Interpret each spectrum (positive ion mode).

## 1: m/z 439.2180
Masse 439.2187, Int. 22 = C20H31N4O7+ (precursor)
Masse 342.1651, Int. 20 = C15H24N3O6+
Masse 245.1129, Int. 13 = C10H17N2O5+
Masse 239.1025, Int. 82 = C11H15N2O4+
Masse 222.0759, Int. 11 = C11H12NO4+
Masse 201.1233, Int. 26 = C9H17N2O3+
Masse 173.1285, Int. 60 = C8H17N2O2+
Masse 136.0758, Int. 100 = C8H10NO+
Masse 86.0963, Int. 10 = C5H12N+
Masse 70.0651, Int. 11 = C4H8N+
-> Ion C20H31N4O7+, likely [M+H]+ of C20H30N4O7; structure open. Observed at 8.4 min.
Structure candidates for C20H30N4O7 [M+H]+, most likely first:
9% O=C(O)CCC(NC(=O)C1CCCN1C(=O)C1CCCN1C(=O)C1CCCN1)C(=O)O (in silico)
3% O=C(O)CCC(NC(=O)C1CCCN1C(=O)C1CCCN1)C(=O)N1CCCC1C(=O)O (in silico)
88% other

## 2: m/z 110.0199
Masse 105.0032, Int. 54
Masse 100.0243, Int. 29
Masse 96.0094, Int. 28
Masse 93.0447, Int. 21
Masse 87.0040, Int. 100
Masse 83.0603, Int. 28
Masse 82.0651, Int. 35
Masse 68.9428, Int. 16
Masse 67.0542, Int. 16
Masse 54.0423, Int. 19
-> Probably not a sample metabolite as such: magnesium adduct ion, MgC2H4N3O+. A better scan would help confirm this. Observed at 8.4 min.

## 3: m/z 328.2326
Masse 328.2322, Int. 10 = C14H34NO7+ (precursor)
Masse 283.1749, Int. 100 = C12H27O7+
Masse 239.1490, Int. 5 = C10H23O6+
Masse 215.1377, Int. 3
Masse 195.1227, Int. 6 = C8H19O5+
Masse 177.1121, Int. 24 = C8H17O4+
Masse 133.0859, Int. 58 = C6H13O3+
Masse 89.0597, Int. 61 = C4H9O2+
Masse 86.0965, Int. 3
-> [M+NH4]+ of C14H30O7; best candidate, uncertain: CCOCCOCCOCCOCCOCCOCCO. Likely class: Organooxygen compounds. Observed at 8.4 min.
Structure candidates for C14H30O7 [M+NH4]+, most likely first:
63% CCOCCOCCOCCOCCOCCOCCO
37% other

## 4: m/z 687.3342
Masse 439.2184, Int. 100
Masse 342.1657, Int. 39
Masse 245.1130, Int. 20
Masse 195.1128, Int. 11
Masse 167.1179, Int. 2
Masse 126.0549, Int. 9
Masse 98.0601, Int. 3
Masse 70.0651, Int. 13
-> Small ions: 126.0549 C6H8NO2+, 70.0651 C4H8N+. No confident formula. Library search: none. Observed at 8.5 min.

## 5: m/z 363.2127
Masse 345.2016, Int. 6 = C16H29N2O6+
Masse 327.1911, Int. 7 = C16H27N2O5+
Masse 309.1807, Int. 100 = C16H25N2O4+
Masse 281.1859, Int. 6 = C15H25N2O3+
Masse 263.1754, Int. 4 = C15H23N2O2+
Masse 210.1125, Int. 4
Masse 186.1126, Int. 11 = C9H16NO3+
Masse 152.1070, Int. 5 = C9H14NO+
Masse 150.0914, Int. 15 = C9H12NO+
Masse 72.0808, Int. 7 = C4H10N+
-> Ion C16H31N2O7+, likely [M+H]+ of C16H30N2O7; structure open. Observed at 8.5 min.

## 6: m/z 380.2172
Masse 281.1494, Int. 9 = C14H21N2O4+
Masse 249.0979, Int. 4
Masse 221.1029, Int. 2
Masse 199.1441, Int. 47 = C10H19N2O2+
Masse 182.0812, Int. 13 = C9H12NO3+
Masse 171.1492, Int. 100 = C9H19N2O+
Masse 165.0546, Int. 3
Masse 136.0758, Int. 5 = C8H10NO+
Masse 86.0963, Int. 4
Masse 72.0808, Int. 65 = C4H10N+
-> Likely Val-Val-Tyr, CC(C)C(N)C(=O)NC(C(=O)NC(Cc1ccc(O)cc1)C(=O)O)C(C)C or a close isomer (C19H29N3O5, [M+H]+). Likely class: Polypeptides. Observed at 8.4 min.
Structure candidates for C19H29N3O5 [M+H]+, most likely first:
71% Val-Val-Tyr, CC(C)C(N)C(=O)NC(C(=O)NC(Cc1ccc(O)cc1)C(=O)O)C(C)C
29% other

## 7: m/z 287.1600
Masse 287.1597, Int. 45 = C13H23N2O5+ (precursor)
Masse 190.1074, Int. 6 = C8H16NO4+
Masse 188.0917, Int. 100 = C8H14NO4+
Masse 169.1335, Int. 5 = C9H17N2O+
Masse 128.0898, Int. 2
Masse 127.0866, Int. 2
Masse 116.0706, Int. 5 = C5H10NO2+
Masse 86.0964, Int. 3
Masse 72.0808, Int. 15 = C4H10N+
Masse 70.0652, Int. 67 = C4H8N+
-> Ion C13H23N2O5+, likely [M+H]+ of C13H22N2O5; structure open. Observed at 8.4 min.

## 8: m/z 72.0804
Masse 72.0808, Int. 82 = C4H10N+ (precursor)
Masse 57.0576, Int. 28
Masse 56.0498, Int. 5 = C3H6N+
Masse 55.0546, Int. 100 = C4H7+
Masse 53.0390, Int. 4
-> The ion is C4H10N+. Observed at 8.4 min.

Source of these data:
Source: Homo sapiens
Sample: material: vaginal fluid; method: LC-MS/MS positive, data-dependent MS2 setting IE0
Title: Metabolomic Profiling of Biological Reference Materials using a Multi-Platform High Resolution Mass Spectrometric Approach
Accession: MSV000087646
